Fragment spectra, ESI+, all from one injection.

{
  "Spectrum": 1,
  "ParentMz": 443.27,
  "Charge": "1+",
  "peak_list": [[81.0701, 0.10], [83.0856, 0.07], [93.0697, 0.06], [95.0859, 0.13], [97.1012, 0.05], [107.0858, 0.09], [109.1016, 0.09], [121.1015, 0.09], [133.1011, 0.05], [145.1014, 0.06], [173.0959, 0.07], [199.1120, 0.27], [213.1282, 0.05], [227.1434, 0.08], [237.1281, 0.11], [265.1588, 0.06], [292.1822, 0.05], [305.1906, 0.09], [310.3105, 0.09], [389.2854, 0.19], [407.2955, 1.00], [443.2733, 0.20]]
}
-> Small ions: 145.1014 C11H13+, 133.1011 C10H13+, 121.1015 C9H13+, 109.1016 C8H13+, 107.0858 C8H11+, 95.0859 C7H11+, 93.0697 C7H9+, 83.0856 C6H11+, 81.0701 C6H9+. Formula: undetermined. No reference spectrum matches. Elutes at 11.0 min.

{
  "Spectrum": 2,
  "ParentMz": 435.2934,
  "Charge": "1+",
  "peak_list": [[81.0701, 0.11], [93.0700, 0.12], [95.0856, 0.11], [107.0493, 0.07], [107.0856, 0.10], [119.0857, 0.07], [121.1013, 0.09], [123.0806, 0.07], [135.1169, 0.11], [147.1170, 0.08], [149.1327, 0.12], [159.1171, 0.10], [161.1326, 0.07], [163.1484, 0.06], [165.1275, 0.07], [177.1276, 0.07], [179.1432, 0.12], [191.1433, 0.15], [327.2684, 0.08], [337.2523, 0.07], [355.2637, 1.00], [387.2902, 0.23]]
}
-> Small ions: 165.1275 C11H17O+, 163.1484 C12H19+, 161.1326 C12H17+, 159.1171 C12H15+, 149.1327 C11H17+, 147.1170 C11H15+, 135.1169 C10H15+, 123.0806 C8H11O+, 121.1013 C9H13+, 119.0857 C9H11+, 107.0856 C8H11+, 107.0493 C7H7O+, 95.0856 C7H11+, 93.0700 C7H9+, 81.0701 C6H9+. Formula: undetermined. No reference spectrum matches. Elutes at 11.3 min.

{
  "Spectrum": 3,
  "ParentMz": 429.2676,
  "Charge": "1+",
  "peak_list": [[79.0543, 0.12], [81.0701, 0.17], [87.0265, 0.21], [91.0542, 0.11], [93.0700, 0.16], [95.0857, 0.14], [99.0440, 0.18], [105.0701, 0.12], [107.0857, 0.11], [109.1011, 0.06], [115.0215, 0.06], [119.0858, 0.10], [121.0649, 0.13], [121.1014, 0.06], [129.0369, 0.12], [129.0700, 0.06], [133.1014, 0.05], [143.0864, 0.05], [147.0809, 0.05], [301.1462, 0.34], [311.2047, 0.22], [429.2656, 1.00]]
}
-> Small ions: 143.0864 C11H11+, 133.1014 C10H13+, 129.0700 C10H9+, 121.1014 C9H13+, 121.0649 C8H9O+, 119.0858 C9H11+, 109.1011 C8H13+, 107.0857 C8H11+, 105.0701 C8H9+, 99.0440 C5H7O2+, 95.0857 C7H11+, 93.0700 C7H9+, 91.0542 C7H7+, 81.0701 C6H9+, 79.0543 C6H7+. Formula: undetermined. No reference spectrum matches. Elutes at 11.5 min.

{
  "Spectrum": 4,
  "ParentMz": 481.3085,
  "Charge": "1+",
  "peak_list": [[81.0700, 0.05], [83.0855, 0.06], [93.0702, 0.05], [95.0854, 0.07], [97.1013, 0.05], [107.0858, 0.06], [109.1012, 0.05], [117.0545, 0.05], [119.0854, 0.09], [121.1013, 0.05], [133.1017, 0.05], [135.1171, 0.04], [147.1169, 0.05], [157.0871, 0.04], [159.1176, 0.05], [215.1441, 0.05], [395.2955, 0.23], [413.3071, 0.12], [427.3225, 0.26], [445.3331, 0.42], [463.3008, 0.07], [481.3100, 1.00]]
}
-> Small ions: 159.1176 C12H15+, 147.1169 C11H15+, 135.1171 C10H15+, 133.1017 C10H13+, 121.1013 C9H13+, 119.0854 C9H11+, 117.0545 C5H9O3+, 109.1012 C8H13+, 107.0858 C8H11+, 97.1013 C7H13+, 95.0854 C7H11+, 93.0702 C7H9+, 83.0855 C6H11+, 81.0700 C6H9+. Formula: undetermined. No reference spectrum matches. Elutes at 11.3 min.

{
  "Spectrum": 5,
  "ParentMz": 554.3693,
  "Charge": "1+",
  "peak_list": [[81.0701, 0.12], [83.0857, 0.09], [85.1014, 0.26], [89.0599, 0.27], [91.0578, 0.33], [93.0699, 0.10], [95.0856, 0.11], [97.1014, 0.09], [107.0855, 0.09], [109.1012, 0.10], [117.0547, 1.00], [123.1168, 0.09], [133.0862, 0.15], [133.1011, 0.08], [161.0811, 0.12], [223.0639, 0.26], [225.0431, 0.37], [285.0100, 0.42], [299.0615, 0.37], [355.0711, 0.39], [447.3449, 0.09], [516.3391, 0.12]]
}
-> Likely siloxane background ion. Confidence 0.95. Elutes at 11.2 min.

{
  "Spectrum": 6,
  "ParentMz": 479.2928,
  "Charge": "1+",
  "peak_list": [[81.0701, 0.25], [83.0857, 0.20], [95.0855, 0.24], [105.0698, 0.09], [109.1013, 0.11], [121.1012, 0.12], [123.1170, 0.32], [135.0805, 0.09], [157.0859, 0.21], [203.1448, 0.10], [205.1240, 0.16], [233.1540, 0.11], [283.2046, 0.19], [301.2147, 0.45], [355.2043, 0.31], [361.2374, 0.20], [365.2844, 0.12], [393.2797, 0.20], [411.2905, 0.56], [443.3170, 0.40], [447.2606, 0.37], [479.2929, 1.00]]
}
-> Small ions: 135.0805 C9H11O+, 123.1170 C9H15+, 121.1012 C9H13+, 109.1013 C8H13+, 105.0698 C8H9+, 95.0855 C7H11+, 83.0857 C6H11+, 81.0701 C6H9+. Formula: undetermined. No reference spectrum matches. Elutes at 11.2 min.

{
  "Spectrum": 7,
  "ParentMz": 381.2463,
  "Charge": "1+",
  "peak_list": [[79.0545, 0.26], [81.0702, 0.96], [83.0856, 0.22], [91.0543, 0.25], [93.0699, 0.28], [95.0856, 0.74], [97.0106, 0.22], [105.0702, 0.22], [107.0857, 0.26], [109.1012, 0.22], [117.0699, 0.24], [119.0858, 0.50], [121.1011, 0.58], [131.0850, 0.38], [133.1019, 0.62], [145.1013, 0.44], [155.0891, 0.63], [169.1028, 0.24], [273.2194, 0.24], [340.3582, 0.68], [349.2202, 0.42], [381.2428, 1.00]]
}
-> Small ions: 145.1013 C11H13+, 133.1019 C10H13+, 131.0850 C10H11+, 121.1011 C9H13+, 119.0858 C9H11+, 117.0699 C9H9+, 109.1012 C8H13+, 107.0857 C8H11+, 105.0702 C8H9+, 95.0856 C7H11+, 93.0699 C7H9+, 91.0543 C7H7+, 83.0856 C6H11+, 81.0702 C6H9+, 79.0545 C6H7+. Formula: undetermined. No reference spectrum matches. Elutes at 11.1 min.

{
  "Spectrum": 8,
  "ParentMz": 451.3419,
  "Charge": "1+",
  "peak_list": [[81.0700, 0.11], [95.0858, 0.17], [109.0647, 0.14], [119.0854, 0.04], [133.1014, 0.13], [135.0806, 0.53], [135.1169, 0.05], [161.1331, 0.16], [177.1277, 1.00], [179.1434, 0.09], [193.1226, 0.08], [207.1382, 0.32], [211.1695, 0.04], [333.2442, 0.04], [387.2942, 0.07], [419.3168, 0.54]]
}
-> Small ions: 161.1331 C12H17+, 135.0806 C9H11O+, 133.1014 C10H13+, 95.0858 C7H11+, 81.0700 C6H9+. Formula: undetermined. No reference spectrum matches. Elutes at 11.5 min.

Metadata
Source given for the study: environmental samples
Acquired on: Q Exactive
Run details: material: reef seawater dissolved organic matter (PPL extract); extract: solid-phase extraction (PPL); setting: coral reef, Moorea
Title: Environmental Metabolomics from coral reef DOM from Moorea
